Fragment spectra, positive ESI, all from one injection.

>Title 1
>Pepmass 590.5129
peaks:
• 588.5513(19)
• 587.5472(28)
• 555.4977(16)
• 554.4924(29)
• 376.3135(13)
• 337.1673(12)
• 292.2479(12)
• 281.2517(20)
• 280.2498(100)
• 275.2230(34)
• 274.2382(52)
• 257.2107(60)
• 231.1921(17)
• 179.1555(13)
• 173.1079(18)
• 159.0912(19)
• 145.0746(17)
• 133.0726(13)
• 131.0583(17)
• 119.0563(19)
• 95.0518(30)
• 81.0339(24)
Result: Small ions: 173.1079 C11H13N2+, 159.0912 C10H11N2+, 81.0339 C5H5O+. Possible markers: 159.0912 (tryptophan immonium). No formula scored well. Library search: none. RT 10.0 min.

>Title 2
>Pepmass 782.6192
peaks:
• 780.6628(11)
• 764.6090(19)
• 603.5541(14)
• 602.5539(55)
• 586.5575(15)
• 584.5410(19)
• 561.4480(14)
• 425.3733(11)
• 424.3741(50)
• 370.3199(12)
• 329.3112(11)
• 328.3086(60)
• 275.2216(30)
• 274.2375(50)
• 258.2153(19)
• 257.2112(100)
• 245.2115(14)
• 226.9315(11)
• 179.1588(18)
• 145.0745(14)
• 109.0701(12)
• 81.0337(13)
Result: Losses from the precursor: H2O to 764.6090, C6H12O6 to 602.5539. Small ions: 81.0337 C5H5O+. No formula scored well. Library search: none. RT 10.2 min.

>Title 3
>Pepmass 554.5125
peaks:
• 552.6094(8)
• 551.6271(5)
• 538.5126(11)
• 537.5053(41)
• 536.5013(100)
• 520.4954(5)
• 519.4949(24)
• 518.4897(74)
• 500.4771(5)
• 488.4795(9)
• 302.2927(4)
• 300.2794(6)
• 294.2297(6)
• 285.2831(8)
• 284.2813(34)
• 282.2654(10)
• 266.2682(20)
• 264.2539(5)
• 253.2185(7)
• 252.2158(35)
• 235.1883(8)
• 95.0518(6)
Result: Losses from the precursor: H2O to 536.5013, 2 H2O to 518.4897. No formula scored well. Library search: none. RT 10.2 min.

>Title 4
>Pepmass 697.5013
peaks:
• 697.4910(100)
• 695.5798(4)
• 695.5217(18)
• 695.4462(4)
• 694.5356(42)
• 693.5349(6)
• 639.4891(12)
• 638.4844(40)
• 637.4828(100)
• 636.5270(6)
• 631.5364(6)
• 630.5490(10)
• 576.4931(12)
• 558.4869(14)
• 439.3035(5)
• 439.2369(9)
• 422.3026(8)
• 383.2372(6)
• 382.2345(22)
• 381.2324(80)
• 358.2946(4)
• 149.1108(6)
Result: Tentative composition C41H70NaO7+. RT 10.2 min.

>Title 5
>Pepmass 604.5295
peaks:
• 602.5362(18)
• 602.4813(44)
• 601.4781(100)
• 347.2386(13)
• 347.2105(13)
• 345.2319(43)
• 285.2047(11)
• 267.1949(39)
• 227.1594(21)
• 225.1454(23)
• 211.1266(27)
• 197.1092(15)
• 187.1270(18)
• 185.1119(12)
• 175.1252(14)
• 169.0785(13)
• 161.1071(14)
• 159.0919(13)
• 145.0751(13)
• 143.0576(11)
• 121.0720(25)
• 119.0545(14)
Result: Small ions: 161.1071 C10H13N2+, 159.0919 C10H11N2+. No formula scored well. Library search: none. RT 10.2 min.

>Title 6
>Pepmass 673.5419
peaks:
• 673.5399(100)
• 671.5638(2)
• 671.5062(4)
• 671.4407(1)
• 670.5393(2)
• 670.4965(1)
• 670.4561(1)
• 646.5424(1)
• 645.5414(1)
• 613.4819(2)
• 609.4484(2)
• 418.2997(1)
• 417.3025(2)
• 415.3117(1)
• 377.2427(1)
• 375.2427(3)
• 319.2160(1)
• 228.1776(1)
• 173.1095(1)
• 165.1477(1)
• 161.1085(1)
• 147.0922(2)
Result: Tentative composition C42H73O6+. This scan alone may not settle the call. RT 10.5 min.

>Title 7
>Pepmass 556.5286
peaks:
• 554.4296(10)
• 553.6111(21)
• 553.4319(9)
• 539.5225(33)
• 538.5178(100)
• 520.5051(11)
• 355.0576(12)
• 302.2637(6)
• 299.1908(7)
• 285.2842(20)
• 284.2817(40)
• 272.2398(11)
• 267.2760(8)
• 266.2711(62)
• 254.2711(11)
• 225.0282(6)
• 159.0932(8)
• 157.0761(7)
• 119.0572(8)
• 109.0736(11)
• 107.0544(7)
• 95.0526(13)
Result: Losses from the precursor: H2O to 538.5178, 2 H2O to 520.5051. Small ions: 157.0761 C10H9N2+. No formula scored well. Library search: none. RT 10.5 min.

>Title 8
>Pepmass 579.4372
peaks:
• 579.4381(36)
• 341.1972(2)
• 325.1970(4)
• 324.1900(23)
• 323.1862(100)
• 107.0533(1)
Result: Ranked ion formulas (unconfirmed): C33H59N2O6+, score 0.14. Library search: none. RT 10.6 min.

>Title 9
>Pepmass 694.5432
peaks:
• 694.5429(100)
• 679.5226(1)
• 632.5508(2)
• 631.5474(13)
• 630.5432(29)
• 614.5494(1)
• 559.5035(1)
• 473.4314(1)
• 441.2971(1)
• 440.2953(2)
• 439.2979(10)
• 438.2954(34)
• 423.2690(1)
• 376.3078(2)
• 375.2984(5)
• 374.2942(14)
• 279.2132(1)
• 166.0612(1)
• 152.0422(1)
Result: Likely inorganic or metal-containing ion. This scan alone may not settle the call. RT 10.7 min.

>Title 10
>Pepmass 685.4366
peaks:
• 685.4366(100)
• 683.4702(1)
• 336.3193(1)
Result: Composition C42H63NaO4P+; not identified further. Another ion of the same compound would help confirm this. RT 11.0 min.

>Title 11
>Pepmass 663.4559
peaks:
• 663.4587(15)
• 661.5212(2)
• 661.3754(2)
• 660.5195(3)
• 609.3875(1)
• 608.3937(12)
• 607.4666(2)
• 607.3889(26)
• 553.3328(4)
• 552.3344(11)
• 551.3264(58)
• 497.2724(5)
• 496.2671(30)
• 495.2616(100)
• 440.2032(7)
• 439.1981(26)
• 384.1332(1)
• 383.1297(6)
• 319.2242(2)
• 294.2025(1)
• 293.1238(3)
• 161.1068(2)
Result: Composition C42H64O4P+; not identified further. This scan alone may not settle the call. RT 11.1 min.

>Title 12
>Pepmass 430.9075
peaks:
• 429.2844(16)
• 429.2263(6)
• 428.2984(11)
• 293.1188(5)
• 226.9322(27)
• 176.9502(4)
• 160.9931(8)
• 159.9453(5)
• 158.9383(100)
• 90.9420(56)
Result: Likely inorganic or metal-containing ion. RT 12.1 min.

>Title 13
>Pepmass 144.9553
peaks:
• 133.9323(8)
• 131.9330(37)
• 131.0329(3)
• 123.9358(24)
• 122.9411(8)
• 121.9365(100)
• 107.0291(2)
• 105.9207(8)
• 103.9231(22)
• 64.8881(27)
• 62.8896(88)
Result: Likely inorganic or metal-containing ion. RT 12.2 min.

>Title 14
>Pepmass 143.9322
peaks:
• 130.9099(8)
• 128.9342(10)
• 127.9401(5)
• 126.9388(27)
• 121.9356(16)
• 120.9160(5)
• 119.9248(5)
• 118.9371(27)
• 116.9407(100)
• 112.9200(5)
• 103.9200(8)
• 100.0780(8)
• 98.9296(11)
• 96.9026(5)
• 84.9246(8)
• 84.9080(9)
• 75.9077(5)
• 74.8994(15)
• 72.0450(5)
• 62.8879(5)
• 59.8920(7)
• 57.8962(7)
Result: Likely inorganic or metal-containing ion. RT 12.3 min.

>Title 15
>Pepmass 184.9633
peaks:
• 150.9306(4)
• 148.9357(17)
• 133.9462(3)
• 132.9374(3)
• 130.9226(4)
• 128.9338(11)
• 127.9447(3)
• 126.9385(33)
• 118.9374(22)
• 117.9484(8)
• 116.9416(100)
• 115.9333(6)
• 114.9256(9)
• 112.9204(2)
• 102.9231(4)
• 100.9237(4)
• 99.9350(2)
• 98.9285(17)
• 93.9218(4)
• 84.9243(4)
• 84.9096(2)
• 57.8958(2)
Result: Likely inorganic or metal-containing ion. RT 12.3 min.

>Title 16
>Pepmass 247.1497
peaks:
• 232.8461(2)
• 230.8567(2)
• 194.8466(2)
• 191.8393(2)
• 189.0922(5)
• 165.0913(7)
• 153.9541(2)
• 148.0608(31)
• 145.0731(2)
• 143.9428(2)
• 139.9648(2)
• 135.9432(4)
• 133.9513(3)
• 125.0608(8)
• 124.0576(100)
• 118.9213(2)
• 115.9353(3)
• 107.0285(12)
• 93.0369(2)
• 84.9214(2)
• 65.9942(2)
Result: No formula scored well. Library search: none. RT 12.3 min.

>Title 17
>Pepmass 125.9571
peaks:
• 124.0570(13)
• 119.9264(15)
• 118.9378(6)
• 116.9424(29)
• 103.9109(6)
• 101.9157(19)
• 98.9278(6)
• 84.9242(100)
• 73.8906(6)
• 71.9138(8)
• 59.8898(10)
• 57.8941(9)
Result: Likely inorganic or metal-containing ion. RT 12.3 min.

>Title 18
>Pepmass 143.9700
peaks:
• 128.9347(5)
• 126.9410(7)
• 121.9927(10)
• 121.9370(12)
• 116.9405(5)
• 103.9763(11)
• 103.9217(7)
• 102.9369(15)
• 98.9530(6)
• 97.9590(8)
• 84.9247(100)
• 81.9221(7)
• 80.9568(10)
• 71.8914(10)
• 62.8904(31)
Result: Likely inorganic or metal-containing ion. RT 12.4 min.

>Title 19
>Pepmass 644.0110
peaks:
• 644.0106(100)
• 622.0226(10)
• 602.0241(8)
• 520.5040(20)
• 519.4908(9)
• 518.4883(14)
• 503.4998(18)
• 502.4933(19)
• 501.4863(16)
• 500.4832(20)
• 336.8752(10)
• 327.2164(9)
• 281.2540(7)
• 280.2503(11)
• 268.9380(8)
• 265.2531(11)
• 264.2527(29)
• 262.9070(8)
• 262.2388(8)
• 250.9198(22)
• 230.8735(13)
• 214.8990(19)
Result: Likely inorganic or metal-containing ion. This scan alone may not settle the call. RT 12.4 min.

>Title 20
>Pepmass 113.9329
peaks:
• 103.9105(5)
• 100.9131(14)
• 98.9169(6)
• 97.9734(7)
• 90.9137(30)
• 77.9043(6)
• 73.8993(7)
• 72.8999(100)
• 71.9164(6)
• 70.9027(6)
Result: Likely inorganic or metal-containing ion. RT 12.5 min.

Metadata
Species: Sarcophyton glaucum
Mass spectrometer: maXis
Material: soft coral tissue, dried
Method: C18 reverse phase, ESI positive, maXis
Genotype: clade F
Latitude and longitude as deposited: 7.18 N, 134.36 E
Extract: dichloromethane-methanol (1:1)
Title: Sarcophyton coral samples from Palau
Repository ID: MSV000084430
